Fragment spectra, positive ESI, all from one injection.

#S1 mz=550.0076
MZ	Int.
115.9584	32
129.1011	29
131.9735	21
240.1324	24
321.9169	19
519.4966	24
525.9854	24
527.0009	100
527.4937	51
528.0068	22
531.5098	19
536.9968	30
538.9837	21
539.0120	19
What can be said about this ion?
No formula scored well. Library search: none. It comes off at 4.1 min.

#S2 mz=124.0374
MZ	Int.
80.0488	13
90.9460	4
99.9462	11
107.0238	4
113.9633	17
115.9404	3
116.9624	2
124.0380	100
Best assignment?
Reads as inorganic or metal-containing ion. This scan alone may not settle the call. Estimated probability 0.77. It comes off at 3.4 min.

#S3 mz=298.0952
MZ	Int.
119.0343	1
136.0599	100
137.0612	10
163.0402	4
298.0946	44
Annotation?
Ion formula probably C11H16N5O3S+. This scan alone may not settle the call. It comes off at 3.4 min.

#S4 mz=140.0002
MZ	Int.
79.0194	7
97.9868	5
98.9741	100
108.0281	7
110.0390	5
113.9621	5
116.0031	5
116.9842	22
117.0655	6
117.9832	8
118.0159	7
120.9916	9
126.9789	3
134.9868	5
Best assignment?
Reads as inorganic or metal-containing ion. Estimated probability 0.80. It comes off at 3.8 min.

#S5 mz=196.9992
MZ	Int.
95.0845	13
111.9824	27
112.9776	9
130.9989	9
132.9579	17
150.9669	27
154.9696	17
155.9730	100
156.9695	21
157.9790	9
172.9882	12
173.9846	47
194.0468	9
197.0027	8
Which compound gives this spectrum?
Reads as inorganic or metal-containing ion. This scan alone may not settle the call. Estimated probability 0.78. It comes off at 4.0 min.

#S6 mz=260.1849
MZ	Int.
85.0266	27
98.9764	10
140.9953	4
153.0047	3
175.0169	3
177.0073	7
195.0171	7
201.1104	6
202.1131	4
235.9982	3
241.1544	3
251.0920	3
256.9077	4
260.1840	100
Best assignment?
Ion formula probably C13H26NO4+. It comes off at 4.2 min.

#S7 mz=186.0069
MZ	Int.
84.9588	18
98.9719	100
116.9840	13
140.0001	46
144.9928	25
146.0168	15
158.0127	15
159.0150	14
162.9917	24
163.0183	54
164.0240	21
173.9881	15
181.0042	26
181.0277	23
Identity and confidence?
Mass differences fit CO to 158.0127, CH2O2 to 140.0001. No formula scored well. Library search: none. It comes off at 3.4 min.

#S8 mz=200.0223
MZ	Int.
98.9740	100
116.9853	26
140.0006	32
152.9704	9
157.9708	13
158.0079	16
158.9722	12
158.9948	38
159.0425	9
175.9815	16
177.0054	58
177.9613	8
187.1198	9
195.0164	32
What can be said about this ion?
Probably not a sample metabolite as such: calcium adduct ion, CaC6H10NO4+. Estimated probability 0.96. It comes off at 3.5 min.

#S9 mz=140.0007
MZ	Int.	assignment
79.9854	9
97.9656	7
98.0089	8
98.9734	100	H3O4S+ (loss of C2H3N)
103.0395	7
107.0182	9
114.0869	6
115.9436	8
116.9469	9
116.9843	28
120.9941	10
128.0027	10
132.9541	7
134.9903	6
Which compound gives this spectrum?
Ion formula probably C2H6NO4S+. This scan alone may not settle the call. Estimated probability 0.66. It comes off at 3.3 min.

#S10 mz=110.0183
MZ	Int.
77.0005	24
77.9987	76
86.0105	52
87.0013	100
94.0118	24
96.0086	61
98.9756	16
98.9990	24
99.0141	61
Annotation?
Probably not a sample metabolite as such: magnesium adduct ion, MgC2H7O2Na+. Estimated probability 0.81. It comes off at 3.3 min.

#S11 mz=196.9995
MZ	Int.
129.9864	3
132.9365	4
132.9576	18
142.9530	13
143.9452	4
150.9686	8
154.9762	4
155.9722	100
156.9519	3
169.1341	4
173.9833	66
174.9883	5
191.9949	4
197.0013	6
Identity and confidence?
Reads as inorganic or metal-containing ion. Estimated probability 0.80. It comes off at 3.5 min.

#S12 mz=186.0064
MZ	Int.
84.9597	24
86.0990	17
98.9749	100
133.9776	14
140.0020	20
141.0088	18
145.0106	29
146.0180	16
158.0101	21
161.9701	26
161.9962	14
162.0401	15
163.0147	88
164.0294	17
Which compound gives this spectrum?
Mass differences fit CO to 158.0101. No formula scored well. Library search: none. It comes off at 3.8 min.

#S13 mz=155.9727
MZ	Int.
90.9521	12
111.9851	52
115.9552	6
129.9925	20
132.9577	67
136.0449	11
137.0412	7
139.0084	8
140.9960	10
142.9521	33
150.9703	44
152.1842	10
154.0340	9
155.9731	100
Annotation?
Reads as inorganic or metal-containing ion. Estimated probability 0.80. It comes off at 3.4 min.

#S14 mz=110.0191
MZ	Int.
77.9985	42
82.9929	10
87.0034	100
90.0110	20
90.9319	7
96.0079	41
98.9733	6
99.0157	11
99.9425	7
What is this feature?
Probably not a sample metabolite as such: magnesium adduct ion, MgC2H7O2Na+. Estimated probability 0.81. It comes off at 4.0 min.

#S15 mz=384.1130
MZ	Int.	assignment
119.0339	5
136.8368	7
162.0760	21
185.9910	7
188.0567	15	C8H6N5O+
192.0480	12
234.0540	7
252.0694	100
253.0758	17	C6H13N4O7+
289.9211	5
320.1708	6
325.9574	8
382.0148	6
384.1149	73	C14H18N5O8+ precursor
Identity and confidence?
Tentatively S-N6-succinyladenosine, O=C(O)CC(Nc1ncnc2c1ncn2C1OC(CO)C(O)C1O)C(=O)O (C14H17N5O8, [M+H]+). Estimated probability 0.51. It comes off at 3.2 min.
Ranked candidates for C14H17N5O8 [M+H]+: S-N6-succinyladenosine, O=C(O)CC(Nc1ncnc2c1ncn2C1OC(CO)C(O)C1O)C(=O)O (0.51) | not listed (0.49)

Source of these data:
Sample origin: Mus musculus
Acquired on: Bruker impact HD (Q-TOF)
Study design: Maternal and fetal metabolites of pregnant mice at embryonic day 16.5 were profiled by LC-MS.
This injection: time: embryonic day 16.5
Title: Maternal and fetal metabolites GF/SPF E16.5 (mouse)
Tags: Fetomaternal, Germ-Free, Pregnancy, Microbiome
